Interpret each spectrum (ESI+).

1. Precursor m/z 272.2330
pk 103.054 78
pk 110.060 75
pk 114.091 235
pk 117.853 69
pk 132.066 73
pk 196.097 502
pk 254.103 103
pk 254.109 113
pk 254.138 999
Small ions: 114.091 C6H12NO+. Formula: undetermined. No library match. Retention time: 1.2 min.

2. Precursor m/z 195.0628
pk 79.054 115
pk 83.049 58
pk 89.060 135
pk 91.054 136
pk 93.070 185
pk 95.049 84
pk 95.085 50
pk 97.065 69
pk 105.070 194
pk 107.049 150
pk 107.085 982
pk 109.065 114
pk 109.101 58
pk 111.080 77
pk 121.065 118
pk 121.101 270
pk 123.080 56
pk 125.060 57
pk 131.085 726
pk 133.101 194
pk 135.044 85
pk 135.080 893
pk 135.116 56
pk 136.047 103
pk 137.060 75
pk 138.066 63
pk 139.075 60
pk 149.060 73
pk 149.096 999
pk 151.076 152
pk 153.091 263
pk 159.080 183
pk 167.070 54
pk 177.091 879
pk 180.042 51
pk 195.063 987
Best ion formula, uncertain: C8H12NaO4+. Retention time: 1.2 min.

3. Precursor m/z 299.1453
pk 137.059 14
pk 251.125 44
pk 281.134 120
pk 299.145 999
Best ion formula, uncertain: C12H30O2P3+. Retention time: 1.1 min.

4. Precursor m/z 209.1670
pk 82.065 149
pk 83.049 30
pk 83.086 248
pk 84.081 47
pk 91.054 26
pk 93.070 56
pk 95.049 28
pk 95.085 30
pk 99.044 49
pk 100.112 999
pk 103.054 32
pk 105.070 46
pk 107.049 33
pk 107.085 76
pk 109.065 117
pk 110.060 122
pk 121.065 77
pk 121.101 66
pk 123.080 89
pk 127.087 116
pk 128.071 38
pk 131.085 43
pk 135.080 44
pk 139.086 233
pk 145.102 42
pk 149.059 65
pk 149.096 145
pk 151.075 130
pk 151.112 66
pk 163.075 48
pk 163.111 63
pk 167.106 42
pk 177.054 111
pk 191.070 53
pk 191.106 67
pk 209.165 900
Formula: undetermined. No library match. Retention time: 1.3 min.

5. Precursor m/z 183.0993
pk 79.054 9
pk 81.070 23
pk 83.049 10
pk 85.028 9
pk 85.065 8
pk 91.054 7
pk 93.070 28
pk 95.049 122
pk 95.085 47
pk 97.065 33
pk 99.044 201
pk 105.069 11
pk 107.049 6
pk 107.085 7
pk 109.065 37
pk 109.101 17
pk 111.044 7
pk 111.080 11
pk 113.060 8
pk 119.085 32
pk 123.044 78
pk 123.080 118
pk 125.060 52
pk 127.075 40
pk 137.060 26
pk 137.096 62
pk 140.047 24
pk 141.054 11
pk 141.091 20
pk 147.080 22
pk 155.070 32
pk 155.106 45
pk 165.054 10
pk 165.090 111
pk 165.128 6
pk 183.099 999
Small ions: 155.106 C9H15O2+, 141.091 C8H13O2+, 141.054 C7H9O3+, 127.075 C7H11O2+, 125.060 C7H9O2+, 123.080 C8H11O+, 123.044 C7H7O2+, 111.080 C7H11O+, 109.065 C7H9O+, 105.069 C8H9+, 97.065 C6H9O+. Formula: undetermined. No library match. Retention time: 1.0 min.

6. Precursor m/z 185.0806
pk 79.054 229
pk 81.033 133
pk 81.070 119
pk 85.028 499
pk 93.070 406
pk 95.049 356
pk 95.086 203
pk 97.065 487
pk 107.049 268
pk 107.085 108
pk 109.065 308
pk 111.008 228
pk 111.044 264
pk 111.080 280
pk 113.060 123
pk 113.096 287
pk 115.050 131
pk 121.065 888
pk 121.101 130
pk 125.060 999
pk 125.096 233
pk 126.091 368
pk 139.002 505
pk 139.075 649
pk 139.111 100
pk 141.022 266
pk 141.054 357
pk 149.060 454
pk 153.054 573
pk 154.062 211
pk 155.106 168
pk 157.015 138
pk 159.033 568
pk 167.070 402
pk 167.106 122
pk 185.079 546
Precursor loses CH4O to 153.054, CH2O2 to 139.075, C2H4O2 to 125.060, CH2O2 + H2O to 121.065. Small ions: 153.054 C8H9O3+, 125.060 C7H9O2+, 121.065 C8H9O+, 115.050 C4H7N2O2+, 113.096 C7H13O+, 113.060 C6H9O2+, 111.080 C7H11O+, 111.044 C6H7O2+, 111.008 C5H3O3+, 109.065 C7H9O+, 107.085 C8H11+, 107.049 C7H7O+, 97.065 C6H9O+, 95.086 C7H11+, 95.049 C6H7O+, 93.070 C7H9+, 85.028 C4H5O2+, 81.070 C6H9+, 81.033 C5H5O+, 79.054 C6H7+. Formula: undetermined. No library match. Retention time: 0.7 min.

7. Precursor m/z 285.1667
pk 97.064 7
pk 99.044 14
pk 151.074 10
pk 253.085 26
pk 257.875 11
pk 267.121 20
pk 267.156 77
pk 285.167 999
Best ion formula, uncertain: C13H26NaO5+. Retention time: 1.1 min.
Peak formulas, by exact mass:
  97.064 C6H9O+ (C7H17NaO4 lost)
  99.044 C5H7O2+ (C8H19NaO3 lost)
  151.074 C9H11O2+ (C4H15NaO3 lost)
  267.156 C13H24NaO4+ (H2O lost)
  285.167 precursor

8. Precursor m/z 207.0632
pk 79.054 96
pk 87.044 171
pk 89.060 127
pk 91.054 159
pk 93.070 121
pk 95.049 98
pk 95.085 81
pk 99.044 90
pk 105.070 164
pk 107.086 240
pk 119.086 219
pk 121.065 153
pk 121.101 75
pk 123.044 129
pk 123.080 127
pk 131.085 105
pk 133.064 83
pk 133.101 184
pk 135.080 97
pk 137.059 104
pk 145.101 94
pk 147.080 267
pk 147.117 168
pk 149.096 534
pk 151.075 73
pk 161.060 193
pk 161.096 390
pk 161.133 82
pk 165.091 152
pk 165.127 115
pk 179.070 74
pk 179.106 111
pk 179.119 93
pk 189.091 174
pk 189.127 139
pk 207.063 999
Best ion formula, uncertain: C9H12NaO4+. This ion alone may not settle the call. Retention time: 1.0 min.

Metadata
Organism listed for the study: Homo sapiens
Mass spectrometer: Q Exactive
Preparation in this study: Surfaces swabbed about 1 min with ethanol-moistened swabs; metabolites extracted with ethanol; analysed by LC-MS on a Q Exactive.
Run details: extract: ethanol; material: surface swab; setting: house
Dataset: Homechem LCMS data
